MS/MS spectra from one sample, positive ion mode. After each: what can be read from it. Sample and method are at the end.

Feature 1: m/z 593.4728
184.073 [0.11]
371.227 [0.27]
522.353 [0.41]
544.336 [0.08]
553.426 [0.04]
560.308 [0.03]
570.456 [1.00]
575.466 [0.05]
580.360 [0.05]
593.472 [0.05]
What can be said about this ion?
Best ion formula, uncertain: C36H65O6+. This ion alone may not settle the call. Much of the strong signal is not assigned to this ion. RT = 115 s

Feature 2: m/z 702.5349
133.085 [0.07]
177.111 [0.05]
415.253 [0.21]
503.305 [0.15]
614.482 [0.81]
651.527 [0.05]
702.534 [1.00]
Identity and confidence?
Best ion formula, uncertain: C35H76NO12+. The call may need more than this one scan. RT = 115 s

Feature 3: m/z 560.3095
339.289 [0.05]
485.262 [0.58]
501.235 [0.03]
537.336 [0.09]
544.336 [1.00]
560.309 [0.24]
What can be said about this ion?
The ion is C26H52KNO7P+. This ion alone may not settle the call. Much of the strong signal is not assigned to this ion. RT = 114 s

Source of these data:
Sample origin: Homo sapiens
Material: plasma
Title: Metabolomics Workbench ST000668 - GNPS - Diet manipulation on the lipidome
